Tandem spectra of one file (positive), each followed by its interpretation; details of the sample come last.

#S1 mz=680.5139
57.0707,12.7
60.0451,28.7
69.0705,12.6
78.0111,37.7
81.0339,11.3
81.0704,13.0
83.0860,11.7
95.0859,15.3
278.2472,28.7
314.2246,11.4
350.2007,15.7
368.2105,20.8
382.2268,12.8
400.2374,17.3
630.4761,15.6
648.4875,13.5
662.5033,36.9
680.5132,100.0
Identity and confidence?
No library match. No confident formula. By mass alone: 95.0859 C7H11+, 83.0860 C6H11+, 81.0704 C6H9+, 81.0339 C5H5O+, 69.0705 C5H9+. RT 16.0 min.

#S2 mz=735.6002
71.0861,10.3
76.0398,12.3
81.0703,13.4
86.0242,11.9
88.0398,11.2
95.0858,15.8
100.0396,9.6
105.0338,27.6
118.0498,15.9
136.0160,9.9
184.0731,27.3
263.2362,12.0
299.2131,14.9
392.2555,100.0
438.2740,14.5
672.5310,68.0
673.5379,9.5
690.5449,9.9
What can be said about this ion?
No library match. No confident formula. By mass alone: 118.0498 C4H8NO3+, 100.0396 C4H6NO2+, 95.0858 C7H11+, 88.0398 C3H6NO2+, 86.0242 C3H4NO2+, 81.0703 C6H9+, 76.0398 C2H6NO2+, 71.0861 C5H11+. RT 16.0 min.

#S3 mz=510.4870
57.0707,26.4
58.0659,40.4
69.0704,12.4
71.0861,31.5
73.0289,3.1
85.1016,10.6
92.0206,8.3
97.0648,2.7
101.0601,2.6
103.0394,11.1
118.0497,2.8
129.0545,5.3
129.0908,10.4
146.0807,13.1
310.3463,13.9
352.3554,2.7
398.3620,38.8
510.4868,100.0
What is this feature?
Ion formula probably C32H64NO3+. This ion alone may not settle the call. RT 16.0 min.

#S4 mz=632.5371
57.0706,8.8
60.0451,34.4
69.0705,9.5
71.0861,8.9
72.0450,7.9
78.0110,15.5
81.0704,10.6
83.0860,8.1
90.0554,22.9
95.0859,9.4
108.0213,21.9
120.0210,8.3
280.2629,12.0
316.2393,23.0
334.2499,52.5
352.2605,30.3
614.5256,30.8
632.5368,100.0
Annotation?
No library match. No confident formula. By mass alone: 95.0859 C7H11+, 90.0554 C3H8NO2+, 83.0860 C6H11+, 81.0704 C6H9+, 72.0450 C3H6NO+, 71.0861 C5H11+. RT 16.1 min.

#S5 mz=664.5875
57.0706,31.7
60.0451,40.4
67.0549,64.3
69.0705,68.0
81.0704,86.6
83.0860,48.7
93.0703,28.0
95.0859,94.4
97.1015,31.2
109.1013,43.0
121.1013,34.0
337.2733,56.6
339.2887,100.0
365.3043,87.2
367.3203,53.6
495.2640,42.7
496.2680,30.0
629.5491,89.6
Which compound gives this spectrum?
Peaks explained: 367.3203 C23H43O3+, 337.2733 C21H37O3+, 95.0859 C7H11+, 81.0704 C6H9+, 69.0705 C5H9+, 67.0549 C5H7+. Composition C41H78NO5+; not identified further. RT 16.0 min.

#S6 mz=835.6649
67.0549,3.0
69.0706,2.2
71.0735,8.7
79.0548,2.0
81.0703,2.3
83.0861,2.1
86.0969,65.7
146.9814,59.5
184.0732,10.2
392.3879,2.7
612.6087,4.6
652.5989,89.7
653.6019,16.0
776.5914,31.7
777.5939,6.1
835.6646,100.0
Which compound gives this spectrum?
Peaks explained: 612.6087 C42H78NO+, 146.9814 C2H5NaO4P+, 86.0969 C5H12N+. Composition C47H93N2NaO6P+; not identified further. RT 16.0 min.

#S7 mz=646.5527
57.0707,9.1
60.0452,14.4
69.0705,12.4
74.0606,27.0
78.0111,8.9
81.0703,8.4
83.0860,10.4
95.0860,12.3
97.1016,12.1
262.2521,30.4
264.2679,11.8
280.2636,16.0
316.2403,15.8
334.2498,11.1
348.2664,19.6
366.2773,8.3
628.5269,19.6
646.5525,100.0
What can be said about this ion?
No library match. No confident formula. By mass alone: 97.1016 C7H13+, 95.0860 C7H11+, 83.0860 C6H11+, 81.0703 C6H9+, 74.0606 C3H8NO+, 69.0705 C5H9+. RT 16.1 min.

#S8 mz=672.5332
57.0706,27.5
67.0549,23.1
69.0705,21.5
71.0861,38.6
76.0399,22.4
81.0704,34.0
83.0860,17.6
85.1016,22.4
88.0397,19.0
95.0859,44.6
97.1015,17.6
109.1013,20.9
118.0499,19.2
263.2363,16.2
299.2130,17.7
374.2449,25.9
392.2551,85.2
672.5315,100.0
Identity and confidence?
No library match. No confident formula. By mass alone: 118.0499 C4H8NO3+, 109.1013 C8H13+, 95.0859 C7H11+, 85.1016 C6H13+, 81.0704 C6H9+, 76.0399 C2H6NO2+, 71.0861 C5H11+, 69.0705 C5H9+. RT 16.0 min.

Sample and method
Organism or sample type: Homo sapiens
Instrument: Q-Exactive MS
Study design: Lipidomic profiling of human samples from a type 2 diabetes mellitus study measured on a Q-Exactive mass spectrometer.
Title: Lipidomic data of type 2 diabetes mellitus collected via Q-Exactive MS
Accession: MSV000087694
